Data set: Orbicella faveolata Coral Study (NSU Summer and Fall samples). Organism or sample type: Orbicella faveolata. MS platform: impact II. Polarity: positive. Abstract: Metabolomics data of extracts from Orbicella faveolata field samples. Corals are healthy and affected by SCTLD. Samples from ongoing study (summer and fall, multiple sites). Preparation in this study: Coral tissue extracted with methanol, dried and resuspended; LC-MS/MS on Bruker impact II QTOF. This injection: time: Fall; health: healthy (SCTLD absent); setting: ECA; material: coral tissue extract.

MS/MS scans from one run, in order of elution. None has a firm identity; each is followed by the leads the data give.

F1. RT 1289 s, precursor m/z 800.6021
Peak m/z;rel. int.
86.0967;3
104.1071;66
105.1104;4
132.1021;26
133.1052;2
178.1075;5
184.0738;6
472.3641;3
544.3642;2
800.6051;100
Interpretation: Ion formula probably C48H82NO8+.
Peak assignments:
  m/z 86.0967 C5H12N+
  m/z 104.1071 C5H14NO+
  m/z 132.1021 C6H14NO2+
  m/z 178.1075 C7H16NO4+
  m/z 472.3641 C26H50NO6+
  m/z 800.6051 C48H82NO8+ precursor

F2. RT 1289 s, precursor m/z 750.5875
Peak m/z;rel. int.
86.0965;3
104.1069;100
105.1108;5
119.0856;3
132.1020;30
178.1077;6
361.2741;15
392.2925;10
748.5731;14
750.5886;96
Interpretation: C44H80NO8+; most likely C44H79NO8 as [M+H]+. No structure assigned. (p = 0.85).
Peak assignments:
  m/z 104.1069 C5H14NO+
  m/z 132.1020 C6H14NO2+
  m/z 178.1077 C7H16NO4+
  m/z 361.2741 C23H37O3+
  m/z 392.2925 C27H38NO+
  m/z 750.5886 C44H80NO8+ precursor

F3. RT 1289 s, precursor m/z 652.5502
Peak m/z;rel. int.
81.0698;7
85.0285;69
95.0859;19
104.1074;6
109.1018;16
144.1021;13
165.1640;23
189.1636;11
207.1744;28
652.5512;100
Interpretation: C39H74NO6+; most likely C39H74NO6 as [M]+. No structure assigned. A better scan would help confirm this. (p = 0.73).
Peak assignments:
  m/z 81.0698 C6H9+
  m/z 85.0285 C4H5O2+
  m/z 95.0859 C7H11+
  m/z 104.1074 C5H14NO+
  m/z 109.1018 C8H13+
  m/z 144.1021 C7H14NO2+
  m/z 165.1640 C12H21+
  m/z 189.1636 C14H21+
  m/z 207.1744 C14H23O+
  m/z 652.5512 C39H74NO6+ precursor

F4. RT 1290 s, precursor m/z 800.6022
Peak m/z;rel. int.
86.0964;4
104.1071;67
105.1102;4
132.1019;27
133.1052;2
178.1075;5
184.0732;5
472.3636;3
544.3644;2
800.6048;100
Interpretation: Ion formula probably C48H82NO8+.
Peak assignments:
  m/z 86.0964 C5H12N+
  m/z 104.1071 C5H14NO+
  m/z 132.1019 C6H14NO2+
  m/z 178.1075 C7H16NO4+
  m/z 472.3636 C26H50NO6+
  m/z 800.6048 C48H82NO8+ precursor

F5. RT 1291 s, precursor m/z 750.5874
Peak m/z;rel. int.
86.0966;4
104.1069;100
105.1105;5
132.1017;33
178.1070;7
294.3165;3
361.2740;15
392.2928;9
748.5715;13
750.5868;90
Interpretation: C44H80NO8+; most likely C44H79NO8 as [M+H]+. No structure assigned. (p = 0.85).
Peak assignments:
  m/z 104.1069 C5H14NO+
  m/z 132.1017 C6H14NO2+
  m/z 178.1070 C7H16NO4+
  m/z 361.2740 C23H37O3+
  m/z 392.2928 C27H38NO+
  m/z 750.5868 C44H80NO8+ precursor

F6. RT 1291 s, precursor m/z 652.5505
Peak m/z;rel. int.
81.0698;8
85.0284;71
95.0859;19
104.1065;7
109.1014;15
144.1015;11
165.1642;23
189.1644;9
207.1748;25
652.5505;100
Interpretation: Ion formula probably C39H74NO6+. A better scan would help confirm this. (p = 0.51).
Peak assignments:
  m/z 81.0698 C6H9+
  m/z 85.0284 C4H5O2+
  m/z 95.0859 C7H11+
  m/z 104.1065 C5H14NO+
  m/z 109.1014 C8H13+
  m/z 144.1015 C7H14NO2+
  m/z 165.1642 C12H21+
  m/z 189.1644 C14H21+
  m/z 207.1748 C14H23O+
  m/z 652.5505 C39H74NO6+ precursor

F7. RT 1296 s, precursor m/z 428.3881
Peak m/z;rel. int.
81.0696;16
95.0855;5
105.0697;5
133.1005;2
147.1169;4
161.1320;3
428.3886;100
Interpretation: Ion formula C29H50NO+; adduct and structure open. A better scan would help confirm this. (p = 0.97).
Peak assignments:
  m/z 81.0696 C6H9+
  m/z 95.0855 C7H11+
  m/z 105.0697 C8H9+
  m/z 133.1005 C10H13+
  m/z 147.1169 C11H15+
  m/z 161.1320 C12H17+
  m/z 428.3886 C29H50NO+ precursor

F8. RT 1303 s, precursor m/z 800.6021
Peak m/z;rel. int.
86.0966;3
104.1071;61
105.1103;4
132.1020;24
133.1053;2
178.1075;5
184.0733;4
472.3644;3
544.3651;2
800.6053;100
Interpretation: Ion formula probably C48H82NO8+.
Peak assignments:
  m/z 86.0966 C5H12N+
  m/z 104.1071 C5H14NO+
  m/z 132.1020 C6H14NO2+
  m/z 178.1075 C7H16NO4+
  m/z 472.3644 C26H50NO6+
  m/z 800.6053 C48H82NO8+ precursor

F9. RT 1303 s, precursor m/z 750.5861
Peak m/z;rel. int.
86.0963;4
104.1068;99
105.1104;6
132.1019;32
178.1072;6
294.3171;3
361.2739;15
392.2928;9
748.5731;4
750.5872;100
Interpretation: C44H80NO8+; most likely C44H79NO8 as [M+H]+. No structure assigned. (p = 0.85).
Peak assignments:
  m/z 104.1068 C5H14NO+
  m/z 132.1019 C6H14NO2+
  m/z 178.1072 C7H16NO4+
  m/z 361.2739 C23H37O3+
  m/z 392.2928 C27H38NO+
  m/z 750.5872 C44H80NO8+ precursor

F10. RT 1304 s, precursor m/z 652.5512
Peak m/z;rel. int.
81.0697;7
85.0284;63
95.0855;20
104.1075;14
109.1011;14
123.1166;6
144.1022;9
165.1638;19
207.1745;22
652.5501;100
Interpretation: Ranked ion formulas (unconfirmed): C39H74NO6+ 0.75. If C39H74NO6+: assigned ions: 207.1745 C14H23O+, 165.1638 C12H21+, 123.1166 C9H15+, 109.1011 C8H13+, 95.0855 C7H11+, 85.0284 C4H5O2+, 81.0697 C6H9+. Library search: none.

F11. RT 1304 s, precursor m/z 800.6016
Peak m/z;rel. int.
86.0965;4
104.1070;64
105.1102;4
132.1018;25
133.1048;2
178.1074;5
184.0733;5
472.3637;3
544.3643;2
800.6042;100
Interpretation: Ion formula probably C48H82NO8+.
Peak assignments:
  m/z 86.0965 C5H12N+
  m/z 104.1070 C5H14NO+
  m/z 132.1018 C6H14NO2+
  m/z 178.1074 C7H16NO4+
  m/z 472.3637 C26H50NO6+
  m/z 800.6042 C48H82NO8+ precursor

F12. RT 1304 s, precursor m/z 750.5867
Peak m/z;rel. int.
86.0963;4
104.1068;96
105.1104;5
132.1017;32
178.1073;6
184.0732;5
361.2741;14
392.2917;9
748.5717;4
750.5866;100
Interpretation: C44H80NO8+; most likely C44H79NO8 as [M+H]+. No structure assigned. (p = 0.84).
Peak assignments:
  m/z 86.0963 C5H12N+
  m/z 104.1068 C5H14NO+
  m/z 132.1017 C6H14NO2+
  m/z 178.1073 C7H16NO4+
  m/z 361.2741 C23H37O3+
  m/z 750.5866 C44H80NO8+ precursor

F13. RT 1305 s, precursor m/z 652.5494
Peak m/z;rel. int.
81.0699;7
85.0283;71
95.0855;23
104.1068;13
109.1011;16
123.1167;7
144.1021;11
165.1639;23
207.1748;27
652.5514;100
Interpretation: Ranked ion formulas (unconfirmed): C39H74NO6+ 0.73. If C39H74NO6+: fragments: 207.1748 C14H23O+, 165.1639 C12H21+, 123.1167 C9H15+, 109.1011 C8H13+, 95.0855 C7H11+, 85.0283 C4H5O2+, 81.0699 C6H9+. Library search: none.

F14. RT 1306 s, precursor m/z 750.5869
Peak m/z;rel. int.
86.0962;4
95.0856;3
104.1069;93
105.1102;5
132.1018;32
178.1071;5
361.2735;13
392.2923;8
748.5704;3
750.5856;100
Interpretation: C44H80NO8+; most likely C44H79NO8 as [M+H]+. No structure assigned. Likely class: Glycerolipids. (p = 0.85).
Peak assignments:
  m/z 104.1069 C5H14NO+
  m/z 132.1018 C6H14NO2+
  m/z 178.1071 C7H16NO4+
  m/z 361.2735 C23H37O3+
  m/z 750.5856 C44H80NO8+ precursor

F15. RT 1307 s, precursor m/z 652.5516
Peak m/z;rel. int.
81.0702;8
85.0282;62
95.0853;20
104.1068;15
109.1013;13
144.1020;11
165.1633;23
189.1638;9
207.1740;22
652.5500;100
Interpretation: Ranked ion formulas (unconfirmed): C39H74NO6+ 0.71. If C39H74NO6+: peaks explained: 207.1740 C14H23O+, 189.1638 C14H21+, 165.1633 C12H21+, 109.1013 C8H13+, 95.0853 C7H11+, 85.0282 C4H5O2+, 81.0702 C6H9+. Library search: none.

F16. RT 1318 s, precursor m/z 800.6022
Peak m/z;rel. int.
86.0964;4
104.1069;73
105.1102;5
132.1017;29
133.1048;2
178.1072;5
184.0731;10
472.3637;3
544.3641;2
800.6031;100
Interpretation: Ion formula probably C48H82NO8+.
Peak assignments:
  m/z 86.0964 C5H12N+
  m/z 104.1069 C5H14NO+
  m/z 132.1017 C6H14NO2+
  m/z 178.1072 C7H16NO4+
  m/z 472.3637 C26H50NO6+
  m/z 800.6031 C48H82NO8+ precursor

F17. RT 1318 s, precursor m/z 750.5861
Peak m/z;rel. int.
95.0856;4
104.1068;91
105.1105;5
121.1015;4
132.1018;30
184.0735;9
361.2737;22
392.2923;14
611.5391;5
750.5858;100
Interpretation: C44H80NO8+; most likely C44H79NO8 as [M+H]+. No structure assigned. (p = 0.82).
Peak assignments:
  m/z 95.0856 C7H11+
  m/z 104.1068 C5H14NO+
  m/z 121.1015 C9H13+
  m/z 132.1018 C6H14NO2+
  m/z 361.2737 C23H37O3+
  m/z 611.5391 C41H71O3+
  m/z 750.5858 C44H80NO8+ precursor

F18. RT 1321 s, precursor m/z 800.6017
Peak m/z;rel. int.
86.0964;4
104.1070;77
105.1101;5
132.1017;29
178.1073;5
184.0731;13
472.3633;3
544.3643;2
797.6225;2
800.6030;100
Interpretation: Ion formula probably C48H82NO8+.
Peak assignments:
  m/z 86.0964 C5H12N+
  m/z 104.1070 C5H14NO+
  m/z 132.1017 C6H14NO2+
  m/z 178.1073 C7H16NO4+
  m/z 472.3633 C26H50NO6+
  m/z 800.6030 C48H82NO8+ precursor

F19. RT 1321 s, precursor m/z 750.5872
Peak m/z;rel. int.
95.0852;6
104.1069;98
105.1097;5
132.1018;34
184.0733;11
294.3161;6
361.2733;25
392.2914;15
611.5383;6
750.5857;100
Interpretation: C44H80NO8+; most likely C44H79NO8 as [M+H]+. No structure assigned. Likely class: Glycerolipids. (p = 0.83).
Peak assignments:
  m/z 95.0852 C7H11+
  m/z 104.1069 C5H14NO+
  m/z 132.1018 C6H14NO2+
  m/z 294.3161 C20H40N+
  m/z 361.2733 C23H37O3+
  m/z 392.2914 C24H40O4+•
  m/z 611.5383 C41H71O3+
  m/z 750.5857 C44H80NO8+ precursor

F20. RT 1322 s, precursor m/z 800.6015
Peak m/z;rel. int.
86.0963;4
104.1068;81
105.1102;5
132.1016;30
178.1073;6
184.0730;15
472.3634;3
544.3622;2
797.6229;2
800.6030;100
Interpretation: Ion formula probably C48H82NO8+.
Peak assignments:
  m/z 86.0963 C5H12N+
  m/z 104.1068 C5H14NO+
  m/z 132.1016 C6H14NO2+
  m/z 178.1073 C7H16NO4+
  m/z 472.3634 C26H50NO6+
  m/z 800.6030 C48H82NO8+ precursor

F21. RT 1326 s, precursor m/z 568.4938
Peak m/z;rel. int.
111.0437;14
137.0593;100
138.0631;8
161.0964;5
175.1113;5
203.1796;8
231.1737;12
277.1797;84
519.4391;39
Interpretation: Ranked ion formulas (unconfirmed): C34H66NO5+ 0.86. If C34H66NO5+: fragments: 519.4391 C33H59O4+, 277.1797 C17H25O3+, 231.1737 C16H23O+, 203.1796 C15H23+, 175.1113 C12H15O+, 161.0964 C11H13O+, 137.0593 C8H9O2+, 111.0437 C6H7O2+. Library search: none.

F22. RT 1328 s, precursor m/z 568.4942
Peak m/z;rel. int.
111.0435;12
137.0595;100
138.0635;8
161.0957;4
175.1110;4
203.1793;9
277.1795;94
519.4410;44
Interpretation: Ranked ion formulas (unconfirmed): C34H66NO5+ 0.85. If C34H66NO5+: fragment formulas: 519.4410 C33H59O4+, 277.1795 C17H25O3+, 203.1793 C15H23+, 175.1110 C12H15O+, 161.0957 C11H13O+, 137.0595 C8H9O2+, 111.0435 C6H7O2+. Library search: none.

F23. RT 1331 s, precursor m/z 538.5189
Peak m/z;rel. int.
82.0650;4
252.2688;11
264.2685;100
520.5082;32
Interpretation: A weak lead: Cer 34:1;O2, C34H67NO3, [M+H]+. (p = 0.65).
Peak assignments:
  m/z 82.0650 C5H8N+
  m/z 252.2688 C17H34N+
  m/z 264.2685 C18H34N+
  m/z 520.5082 C34H66NO2+ (H2O lost)

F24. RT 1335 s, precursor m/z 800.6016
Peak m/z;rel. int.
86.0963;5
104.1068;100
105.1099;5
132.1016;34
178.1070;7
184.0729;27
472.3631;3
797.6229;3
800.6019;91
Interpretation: Ion formula probably C48H82NO8+.
Peak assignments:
  m/z 86.0963 C5H12N+
  m/z 104.1068 C5H14NO+
  m/z 132.1016 C6H14NO2+
  m/z 178.1070 C7H16NO4+
  m/z 800.6019 C48H82NO8+ precursor

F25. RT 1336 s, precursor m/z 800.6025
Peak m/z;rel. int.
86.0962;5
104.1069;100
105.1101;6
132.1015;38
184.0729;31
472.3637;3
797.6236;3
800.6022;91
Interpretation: Low-mass fragments fit 104.1069 C5H14NO+, 86.0962 C5H12N+. Possible markers: 104.1069 (choline). No formula scored well. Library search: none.

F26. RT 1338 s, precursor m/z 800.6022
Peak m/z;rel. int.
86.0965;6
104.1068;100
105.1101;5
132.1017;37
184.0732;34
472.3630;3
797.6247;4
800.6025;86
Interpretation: Low-mass fragments fit 104.1068 C5H14NO+, 86.0965 C5H12N+. Possible markers: 104.1068 (choline). No formula scored well. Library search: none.

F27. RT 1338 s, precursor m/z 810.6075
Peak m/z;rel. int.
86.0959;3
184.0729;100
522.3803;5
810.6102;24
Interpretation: Ion formula probably C45H85N3O7P+. A better scan would help confirm this. (p = 0.73)

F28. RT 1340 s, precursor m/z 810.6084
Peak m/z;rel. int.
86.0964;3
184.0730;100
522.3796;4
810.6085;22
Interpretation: A weak lead: SM 40:6;O3, C45H81N2O7P, [M+NH4]+. A better scan would help confirm this. (p = 0.55)

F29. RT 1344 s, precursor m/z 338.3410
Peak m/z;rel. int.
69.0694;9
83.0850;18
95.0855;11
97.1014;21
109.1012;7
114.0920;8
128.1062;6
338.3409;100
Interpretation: C22H44NO+; most likely C22H43NO as [M+H]+. No structure assigned. (p = 0.98).
Peak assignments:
  m/z 69.0694 C5H9+
  m/z 83.0850 C6H11+
  m/z 95.0855 C7H11+
  m/z 97.1014 C7H13+
  m/z 109.1012 C8H13+
  m/z 114.0920 C6H12NO+
  m/z 128.1062 C7H14NO+
  m/z 338.3409 C22H44NO+ precursor

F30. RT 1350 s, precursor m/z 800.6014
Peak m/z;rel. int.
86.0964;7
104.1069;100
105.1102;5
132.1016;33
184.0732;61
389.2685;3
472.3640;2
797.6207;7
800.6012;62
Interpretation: Low-mass fragments fit 104.1069 C5H14NO+, 86.0964 C5H12N+. Possible markers: 104.1069 (choline). No formula scored well. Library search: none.

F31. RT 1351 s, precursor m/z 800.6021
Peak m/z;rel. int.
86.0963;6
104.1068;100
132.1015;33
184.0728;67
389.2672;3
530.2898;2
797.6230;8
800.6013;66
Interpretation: Low-mass fragments fit 104.1068 C5H14NO+, 86.0963 C5H12N+. Possible markers: 104.1068 (choline). No formula scored well. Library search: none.

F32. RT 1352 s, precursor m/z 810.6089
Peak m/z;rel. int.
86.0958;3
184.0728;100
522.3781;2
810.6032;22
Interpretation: A weak lead: SM 40:6;O3, C45H81N2O7P, [M+NH4]+. (p = 0.53)

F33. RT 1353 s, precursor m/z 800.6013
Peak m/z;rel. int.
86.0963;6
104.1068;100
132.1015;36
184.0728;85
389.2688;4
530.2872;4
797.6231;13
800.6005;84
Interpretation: Low-mass fragments fit 104.1068 C5H14NO+, 86.0963 C5H12N+. Possible markers: 104.1068 (choline). No formula scored well. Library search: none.

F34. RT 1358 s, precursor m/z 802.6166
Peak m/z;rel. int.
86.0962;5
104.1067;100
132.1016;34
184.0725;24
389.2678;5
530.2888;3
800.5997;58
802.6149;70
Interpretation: C48H84NO8+; most likely C48H83NO8 as [M+H]+. No structure assigned. Likely class: Glycerolipids. A better scan would help confirm this. (p = 0.89).
Peak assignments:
  m/z 86.0962 C5H12N+
  m/z 104.1067 C5H14NO+
  m/z 132.1016 C6H14NO2+
  m/z 389.2678 C24H37O4+
  m/z 802.6149 C48H84NO8+ precursor
